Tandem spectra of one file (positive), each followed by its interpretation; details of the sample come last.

Scan(spectrum="F1", precursor=231.1337, peakList={97.028: (71, "C5H5O2+ (loss of C10H14)"), 97.063: (108, "C6H9O+ (loss of C9H10O)"), 99.079: (97, "C6H11O+ (loss of C9H8O)"), 103.053: (163, "C8H7+ (loss of C7H12O2)"), 105.068: (121, "C8H9+ (loss of C7H10O2)"), 109.064: (57, "C7H9O+ (loss of C8H10O)"), 111.043: (1000, "C6H7O2+ (loss of C9H12)"), 111.079: (59, "C7H11O+ (loss of C8H8O)"), 112.046: 87, 113.059: (92, "C6H9O2+ (loss of C9H10)"), 115.053: (74, "C9H7+ (loss of C6H12O2)"), 117.068: (61, "C9H9+ (loss of C6H10O2)"), 125.059: (265, "C7H9O2+ (loss of C8H10)"), 128.062: 107, 129.069: (76, "C10H9+ (loss of C5H10O2)"), 131.048: (297, "C9H7O+ (loss of C6H12O)"), 133.063: (53, "C9H9O+ (loss of C6H10O)"), 140.083: 115, 143.085: (67, "C11H11+ (loss of C4H8O2)"), 153.091: (53, "C9H13O2+ (loss of C6H6)"), 189.092: (212, "C12H13O2+ (loss of C3H6)"), 202.076: 51})
Annotation: C15H19O2+; most likely C15H18O2 as [M+H]+. No structure assigned. (p = 0.72). It comes off at 7.6 min.

Scan(spectrum="F2", precursor=428.1773, peakList={98.059: (42, "C5H8NO+"), 98.095: (136, "C6H12N+"), 115.086: (62, "C5H11N2O+"), 115.122: (102, "C6H15N2+"), 121.028: (732, "C7H5O2+"), 122.031: 48, 137.023: (449, "C7H5O3+"), 138.026: 36, 155.118: (65, "C8H15N2O+"), 172.145: (145, "C8H18N3O+"), 192.065: (174, "C10H10NO3+"), 192.102: (150, "C11H14NO2+"), 194.081: 30, 209.128: (279, "C11H17N2O2+"), 220.061: (66, "C11H10NO4+"), 235.144: 98, 291.134: 79, 292.166: 54, 308.161: 1000, 309.163: 162, 428.181: (694, "C22H26N3O6+ (precursor)")})
Annotation: C22H26N3O6+; most likely C22H25N3O6 as [M+H]+. No structure assigned. (p = 0.81). It comes off at 7.8 min.
Possible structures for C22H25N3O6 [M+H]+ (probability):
- CC1OC(c2cccc(O)c2O)=NC1C(=O)NCCCCNC(=O)c1ccccc1O (in silico), p=0.20
- not listed, p=0.80

Scan(spectrum="F3", precursor=450.1591, peakList={112.086: 135, 113.060: (112, "C6H9O2+"), 114.093: 150, 124.084: (157, "C4H11N3Na+"), 133.085: 145, 142.084: 305, 148.970: 142, 150.081: 107, 166.071: (100, "C5H12NO5+"), 168.014: 112, 173.079: 182, 175.033: 630, 176.035: 105, 177.048: 107, 282.122: 100, 286.102: 205, 291.195: 165, 326.244: 180, 330.141: 1000, 331.145: 325, 431.272: 102, 450.163: (940, "C22H25N3NaO6+ (precursor)")})
Annotation: C22H25N3NaO6+; most likely C22H25N3O6 as [M+Na]+. No structure assigned. Another ion of the same compound would help confirm this. (p = 0.70). It comes off at 7.8 min.

Scan(spectrum="F4", precursor=259.1684, peakList={95.048: (183, "C6H7O+ (loss of C11H16O)"), 95.085: (826, "C7H11+ (loss of C10H12O2)"), 96.088: 168, 97.063: (525, "C6H9O+ (loss of C11H14O)"), 97.101: (1000, "C7H13+ (loss of C10H10O2)"), 101.949: 198, 105.069: (561, "C8H9+ (loss of C9H14O2)"), 109.100: (357, "C8H13+ (loss of C9H10O2)"), 111.043: (130, "C6H7O2+ (loss of C11H16)"), 111.078: (289, "C7H11O+ (loss of C10H12O)"), 111.114: (212, "C8H15+ (loss of C9H8O2)"), 121.101: (280, "C9H13+ (loss of C8H10O2)"), 134.956: 221, 137.060: (159, "C8H9O2+ (loss of C9H14)"), 177.165: 171, 191.086: 171, 192.094: 310, 204.093: 133, 220.088: 221, 231.176: 171, 257.152: 147, 259.172: 386})
Annotation: Tentative composition C17H23O2+. (p = 0.66). It comes off at 7.6 min.
Possible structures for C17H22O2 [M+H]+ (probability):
- 3,7-dimethylocta-1,6-dien-3-yl benzoate, C=CC(C)(CCC=C(C)C)OC(=O)c1ccccc1, p=0.25
- not listed, p=0.75

Scan(spectrum="F5", precursor=275.1635, peakList={95.085: (564, "C7H11+ (loss of C10H12O3)"), 97.100: (1000, "C7H13+ (loss of C10H10O3)"), 107.085: (112, "C8H11+ (loss of C9H12O3)"), 109.063: (48, "C7H9O+ (loss of C10H14O2)"), 109.101: (179, "C8H13+ (loss of C9H10O3)"), 111.117: (269, "C8H15+ (loss of C9H8O3)"), 117.069: (50, "C9H9+ (loss of C8H14O3)"), 118.074: 49, 120.952: 39, 121.101: (71, "C9H13+ (loss of C8H10O3)"), 125.132: (43, "C9H17+ (loss of C8H6O3)"), 129.068: (131, "C10H9+ (loss of C7H14O3)"), 134.975: 44, 135.116: (44, "C10H15+ (loss of C7H8O3)"), 141.069: (62, "C11H9+ (loss of C6H14O3)"), 143.085: (87, "C11H11+ (loss of C6H12O3)"), 155.084: (80, "C12H11+ (loss of C5H12O3)"), 167.087: 46, 178.078: 40, 191.087: (40, "C15H11+ (loss of C2H12O3)"), 197.134: 105, 221.094: 42})
Annotation: Tentative composition C17H23O3+. (p = 0.51). It comes off at 8.2 min.

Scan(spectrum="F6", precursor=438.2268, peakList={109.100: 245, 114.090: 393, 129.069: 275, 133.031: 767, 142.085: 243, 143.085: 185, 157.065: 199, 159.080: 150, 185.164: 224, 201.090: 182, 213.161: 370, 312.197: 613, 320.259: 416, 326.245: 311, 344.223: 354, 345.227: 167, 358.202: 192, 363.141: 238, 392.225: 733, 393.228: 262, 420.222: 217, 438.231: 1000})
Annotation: Neutral losses: CH2O2 to 392.225. Candidate ion formulas, none certain: C23H36NO5S+, score 0.33. It comes off at 8.1 min.

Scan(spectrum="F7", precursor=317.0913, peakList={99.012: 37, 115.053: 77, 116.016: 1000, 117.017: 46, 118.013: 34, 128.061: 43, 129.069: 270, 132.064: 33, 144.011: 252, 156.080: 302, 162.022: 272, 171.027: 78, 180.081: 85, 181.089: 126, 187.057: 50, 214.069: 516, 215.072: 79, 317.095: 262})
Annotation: Candidate ion formulas, none certain: C9H22N2O6PS+, score 0.43. It comes off at 7.5 min.

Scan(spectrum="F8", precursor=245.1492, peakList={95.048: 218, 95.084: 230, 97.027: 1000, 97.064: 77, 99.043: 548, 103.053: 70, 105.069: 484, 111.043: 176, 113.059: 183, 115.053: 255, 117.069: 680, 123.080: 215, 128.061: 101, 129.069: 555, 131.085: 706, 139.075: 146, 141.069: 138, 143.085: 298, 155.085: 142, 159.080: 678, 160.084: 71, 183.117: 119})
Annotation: Candidate ion formulas, none certain: C16H21O2+, score 0.32. It comes off at 7.9 min.

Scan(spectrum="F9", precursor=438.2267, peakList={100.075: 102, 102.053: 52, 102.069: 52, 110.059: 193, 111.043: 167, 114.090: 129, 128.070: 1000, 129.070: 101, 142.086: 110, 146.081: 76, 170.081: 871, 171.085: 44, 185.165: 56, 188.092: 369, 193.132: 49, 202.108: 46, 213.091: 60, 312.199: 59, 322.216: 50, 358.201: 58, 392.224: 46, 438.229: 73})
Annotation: Candidate ion formulas, none certain: C23H36NO5S+, score 0.57. If right, neutral C23H35NO5S, [M+H]+. If C23H36NO5S+: fragment formulas: 392.224 C22H34NO3S+, 312.199 C17H30NO2S+, 202.108 C9H16NO4+, 188.092 C8H14NO4+, 170.081 C8H12NO3+, 146.081 C6H12NO3+, 142.086 C7H12NO2+, 129.070 C10H9+, 128.070 C6H10NO2+, 114.090 C6H12NO+, 111.043 C6H7O2+, 110.059 C6H8NO+, 102.053 C4H8NO2+, 100.075 C5H10NO+. It comes off at 7.7 min.

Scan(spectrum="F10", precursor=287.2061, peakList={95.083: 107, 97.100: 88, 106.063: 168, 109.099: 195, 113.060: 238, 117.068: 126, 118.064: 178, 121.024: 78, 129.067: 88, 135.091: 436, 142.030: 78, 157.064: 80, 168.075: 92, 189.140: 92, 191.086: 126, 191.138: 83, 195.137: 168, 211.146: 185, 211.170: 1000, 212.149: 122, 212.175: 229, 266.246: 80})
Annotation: Fragments with one fitting formula: 97.100 C7H13+. Candidate ion formulas, none certain: C13H27N4O3+, score 0.21. It comes off at 8.0 min.

Scan(spectrum="F11", precursor=635.3760, peakList={102.066: 407, 117.090: (108, "C6H13O2+"), 124.080: 511, 131.070: (77, "C6H11O3+"), 133.085: (1000, "C6H13O3+"), 134.089: 60, 144.076: 103, 146.093: 368, 155.098: 254, 166.090: 199, 168.107: 203, 177.112: (600, "C8H17O4+"), 188.103: 166, 190.120: 123, 199.125: 206, 210.116: 97, 212.133: 80, 221.138: (338, "C10H21O5+"), 232.129: 90, 243.151: 130, 254.143: 64, 265.165: (130, "C12H25O6+")})
Annotation: Likely HO-PEG14-OH, OCCOCCOCCOCCOCCOCCOCCOCCOCCOCCOCCOCCOCCOCCO or a close isomer (C28H58O15, [M+H]+). (p = 0.88). It comes off at 7.6 min.
Possible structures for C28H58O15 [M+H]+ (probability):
- HO-PEG14-OH, OCCOCCOCCOCCOCCOCCOCCOCCOCCOCCOCCOCCOCCOCCO, p=0.43
- not listed, p=0.57

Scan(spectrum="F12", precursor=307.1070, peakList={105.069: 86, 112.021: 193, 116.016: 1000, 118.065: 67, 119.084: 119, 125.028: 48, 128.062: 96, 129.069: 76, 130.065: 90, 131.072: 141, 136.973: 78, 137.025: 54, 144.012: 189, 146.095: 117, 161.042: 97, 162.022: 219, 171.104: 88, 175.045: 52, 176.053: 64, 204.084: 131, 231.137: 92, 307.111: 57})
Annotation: Candidate ion formulas, none certain: C15H19N2O3S+, score 0.09. It comes off at 7.7 min.

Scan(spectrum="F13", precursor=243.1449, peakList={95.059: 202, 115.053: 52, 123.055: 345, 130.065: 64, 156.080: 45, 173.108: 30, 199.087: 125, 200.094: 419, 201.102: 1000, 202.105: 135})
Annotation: Candidate ion formulas, none certain: C15H19N2O+, score 0.43. It comes off at 7.4 min.

Scan(spectrum="F14", precursor=584.4323, peakList={102.066: (177, "C3H8N3O+"), 124.080: 172, 133.085: 263, 144.077: (56, "C5H10N3O2+"), 146.093: 86, 155.099: 41, 166.091: 40, 177.112: 73, 199.181: (618, "C11H23N2O+"), 200.184: 75, 227.175: 1000, 228.179: 128, 245.186: 213, 303.100: 36, 340.260: (267, "C18H34N3O3+"), 341.263: 61, 358.270: (122, "C18H36N3O4+"), 359.274: 31, 425.349: 38, 453.343: 126, 584.438: (270, "C30H58N5O6+ (precursor)")})
Annotation: Tentatively CC(C)CC(N)C(=O)NC(CC(C)C)C(=O)NC(CC(C)C)C(=O)NC(CC(C)C)C(=O)NC(CC(C)C)C(=O)O or a related isomer (C30H57N5O6, [M+H]+). (p = 0.50). It comes off at 8.1 min.
Possible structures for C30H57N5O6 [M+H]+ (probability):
- CC(C)CC(N)C(=O)NC(CC(C)C)C(=O)NC(CC(C)C)C(=O)NC(CC(C)C)C(=O)NC(CC(C)C)C(=O)O, p=0.33
- CCC(C)C(NC(=O)C(CC(C)C)NC(=O)C(NC(=O)C(CC(C)C)NC(=O)C(N)CC(C)C)C(C)CC)C(=O)O, p=0.03
- not listed, p=0.64

Scan(spectrum="F15", precursor=679.4028, peakList={102.066: 504, 115.074: (51, "C6H11O2+"), 117.092: (73, "C6H13O2+"), 124.080: 587, 133.086: (1000, "C6H13O3+"), 134.088: 51, 144.076: 246, 146.093: 248, 149.085: 50, 155.098: 148, 166.090: 292, 168.107: 71, 177.112: (471, "C8H17O4+"), 188.102: 192, 210.116: 108, 221.117: (68, "C13H17O3+"), 221.137: (102, "C10H21O5+"), 232.130: 106, 235.795: 43, 243.141: 51, 254.143: 65, 265.160: 52})
Annotation: [M+H]+ of C30H62O16; best candidate, uncertain: HO-PEG15-OH, OCCOCCOCCOCCOCCOCCOCCOCCOCCOCCOCCOCCOCCOCCOCCO. (p = 0.60). It comes off at 7.7 min.
Possible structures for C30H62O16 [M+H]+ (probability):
- HO-PEG15-OH, OCCOCCOCCOCCOCCOCCOCCOCCOCCOCCOCCOCCOCCOCCOCCO, p=0.60
- not listed, p=0.40

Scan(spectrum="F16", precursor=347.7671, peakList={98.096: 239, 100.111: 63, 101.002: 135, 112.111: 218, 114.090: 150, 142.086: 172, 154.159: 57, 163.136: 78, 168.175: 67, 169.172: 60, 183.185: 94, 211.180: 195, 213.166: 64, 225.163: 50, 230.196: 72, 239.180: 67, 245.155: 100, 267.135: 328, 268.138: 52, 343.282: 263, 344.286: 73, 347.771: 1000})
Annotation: Fragments with one fitting formula: 112.111 C7H14N+, 100.111 C6H14N+, 98.096 C6H12N+. It comes off at 7.8 min.

Scan(spectrum="F17", precursor=241.1181, peakList={103.053: (344, "C8H7+ (loss of C8H10O2)"), 105.069: (971, "C8H9+ (loss of C8H8O2)"), 107.048: (553, "C7H7O+ (loss of C9H10O)"), 128.062: 146, 135.043: (609, "C8H7O2+ (loss of C8H10)"), 135.080: (190, "C9H11O+ (loss of C7H6O)"), 137.059: (180, "C8H9O2+ (loss of C8H8)"), 141.069: (185, "C11H9+ (loss of C5H8O2)"), 152.062: 254, 163.075: (283, "C10H11O2+ (loss of C6H6)"), 165.069: (513, "C13H9+ (loss of C3H8O2)"), 165.091: (153, "C10H13O2+ (loss of C6H4)"), 167.086: (299, "C13H11+ (loss of C3H6O2)"), 177.070: (172, "C14H9+ (loss of C2H8O2)"), 183.080: (253, "C13H11O+ (loss of C3H6O)"), 194.073: 215, 195.079: (183, "C14H11O+ (loss of C2H6O)"), 197.059: (141, "C13H9O2+ (loss of C3H8)"), 211.075: (624, "C14H11O2+ (loss of C2H6)"), 212.083: 1000, 213.089: 387, 241.122: (188, "C16H17O2+ (precursor)")})
Annotation: Tentative composition C16H17O2+. Possibly formed in the source. (p = 0.60). It comes off at 8.2 min.

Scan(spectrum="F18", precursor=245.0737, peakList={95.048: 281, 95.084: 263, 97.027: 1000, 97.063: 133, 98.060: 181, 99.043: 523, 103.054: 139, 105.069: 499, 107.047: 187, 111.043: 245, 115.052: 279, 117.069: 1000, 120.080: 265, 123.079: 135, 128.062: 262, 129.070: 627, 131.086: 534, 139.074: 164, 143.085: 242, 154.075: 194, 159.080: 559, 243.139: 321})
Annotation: Candidate ion formulas, none certain: C10H11F2N2O3+, score 0.14. It comes off at 8.0 min.

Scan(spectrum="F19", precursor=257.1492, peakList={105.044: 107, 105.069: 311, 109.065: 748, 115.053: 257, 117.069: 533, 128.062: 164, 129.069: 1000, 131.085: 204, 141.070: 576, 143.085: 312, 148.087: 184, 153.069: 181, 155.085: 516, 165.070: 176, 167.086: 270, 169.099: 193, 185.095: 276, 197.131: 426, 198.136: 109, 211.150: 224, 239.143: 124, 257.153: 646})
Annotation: Candidate ion formulas, none certain: C17H21O2+, score 0.40. It comes off at 7.9 min.

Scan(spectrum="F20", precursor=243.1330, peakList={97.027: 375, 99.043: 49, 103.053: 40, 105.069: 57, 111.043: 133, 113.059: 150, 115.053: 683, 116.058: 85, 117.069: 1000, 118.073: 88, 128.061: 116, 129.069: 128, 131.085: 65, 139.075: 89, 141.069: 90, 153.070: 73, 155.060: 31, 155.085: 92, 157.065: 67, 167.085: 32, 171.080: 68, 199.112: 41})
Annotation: Candidate ion formulas, none certain: C11H19N2O4+, score 0.18. It comes off at 7.7 min.

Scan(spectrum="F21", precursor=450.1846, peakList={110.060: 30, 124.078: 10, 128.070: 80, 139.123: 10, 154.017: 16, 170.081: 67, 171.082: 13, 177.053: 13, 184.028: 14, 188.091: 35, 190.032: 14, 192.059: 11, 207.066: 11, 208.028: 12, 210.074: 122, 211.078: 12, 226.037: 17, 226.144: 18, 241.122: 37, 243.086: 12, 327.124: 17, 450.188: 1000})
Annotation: Fragments with one fitting formula: 139.123 C8H15N2+. Candidate ion formulas, none certain: C21H28N3O8+, score 0.12. It comes off at 7.3 min.

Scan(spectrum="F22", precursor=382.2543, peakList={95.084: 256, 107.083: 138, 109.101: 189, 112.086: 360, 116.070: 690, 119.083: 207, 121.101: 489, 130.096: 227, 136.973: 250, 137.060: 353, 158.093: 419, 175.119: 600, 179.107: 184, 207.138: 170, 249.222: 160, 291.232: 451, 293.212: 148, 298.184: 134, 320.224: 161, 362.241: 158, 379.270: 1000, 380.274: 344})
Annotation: Fragments with one fitting formula: 116.070 C5H10NO2+. It comes off at 7.5 min.

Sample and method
Organism: Photorhabdus or Xenorhabdus
Instrument: impact
Preparation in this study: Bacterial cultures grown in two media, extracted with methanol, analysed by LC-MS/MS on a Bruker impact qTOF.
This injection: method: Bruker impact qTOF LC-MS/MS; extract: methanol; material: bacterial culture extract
Title: PhotoXeno Thai screen
